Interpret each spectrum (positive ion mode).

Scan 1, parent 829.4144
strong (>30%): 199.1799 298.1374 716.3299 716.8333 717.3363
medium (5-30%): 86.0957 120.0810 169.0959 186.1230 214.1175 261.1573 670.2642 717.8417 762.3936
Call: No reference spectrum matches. Formula: undetermined. Small ions: 120.0810 C8H10N+, 86.0957 C5H12N+. It comes off at 121 s.

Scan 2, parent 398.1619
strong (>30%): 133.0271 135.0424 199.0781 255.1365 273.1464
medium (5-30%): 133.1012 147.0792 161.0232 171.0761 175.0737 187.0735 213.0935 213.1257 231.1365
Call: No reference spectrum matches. Formula: undetermined. Small ions: 133.1012 C10H13+. It comes off at 139 s.

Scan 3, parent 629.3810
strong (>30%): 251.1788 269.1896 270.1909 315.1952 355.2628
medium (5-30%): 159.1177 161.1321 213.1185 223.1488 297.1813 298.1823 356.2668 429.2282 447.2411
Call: The ion is C40H53O6+. A better scan would help confirm this. It comes off at 152 s.

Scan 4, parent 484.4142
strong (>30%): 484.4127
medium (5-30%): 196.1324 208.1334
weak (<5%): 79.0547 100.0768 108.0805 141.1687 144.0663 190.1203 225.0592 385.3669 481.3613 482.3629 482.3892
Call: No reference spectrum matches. Formula: undetermined. Small ions: 108.0805 C7H10N+. It comes off at 306 s.

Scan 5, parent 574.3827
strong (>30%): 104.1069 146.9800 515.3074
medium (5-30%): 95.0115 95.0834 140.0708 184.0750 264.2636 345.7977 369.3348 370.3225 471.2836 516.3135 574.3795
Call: A weak lead: LPC 20:0, C28H58NO7P, [M+Na]+. Confidence 0.59. It comes off at 316 s.
Peaks:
95.0115 C5H3O2+
104.1069 C5H14NO+
140.0708 C7H10NO2+
184.0750 C12H10NO+
369.3348 C23H45O3+
471.2836 C23H45NaO6P+
515.3074 C25H49NaO7P+ (C3H9N lost)
574.3795 C28H58NNaO7P+ precursor

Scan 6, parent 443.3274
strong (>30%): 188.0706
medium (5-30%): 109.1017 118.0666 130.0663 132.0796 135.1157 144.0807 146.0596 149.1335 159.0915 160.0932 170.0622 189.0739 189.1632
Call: Ion formula probably C27H43N2O3+. A better scan would help confirm this. Confidence 0.81. It comes off at 340 s.
Possible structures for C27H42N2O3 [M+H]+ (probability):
C16:0 N-Acyl Tryptophan, CCCCCCCCCCCCCCCC(=O)NC(Cc1c[nH]c2ccccc12)C(=O)O 30%
none of these 70%
Peaks:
109.1017 C8H13+
132.0796 C9H10N+
135.1157 C10H15+
144.0807 C10H10N+
146.0596 C9H8NO+
159.0915 C10H11N2+
188.0706 C11H10NO2+
189.1632 C14H21+

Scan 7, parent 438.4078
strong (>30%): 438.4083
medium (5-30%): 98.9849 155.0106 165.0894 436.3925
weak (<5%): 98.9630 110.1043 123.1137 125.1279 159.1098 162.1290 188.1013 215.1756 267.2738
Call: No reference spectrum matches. Formula: undetermined. It comes off at 351 s.

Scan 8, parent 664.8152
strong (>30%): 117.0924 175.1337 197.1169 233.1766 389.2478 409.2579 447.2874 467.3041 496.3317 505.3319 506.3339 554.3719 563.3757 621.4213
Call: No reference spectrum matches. Formula: undetermined. It comes off at 452 s.

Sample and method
Source: Mus musculus
MS platform: impact
Sample: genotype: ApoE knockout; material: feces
Project: ApoE-Knockout Mice Hypoxia Antibiotics
Tags: Fecal, Mouse, Hypoxia
Repository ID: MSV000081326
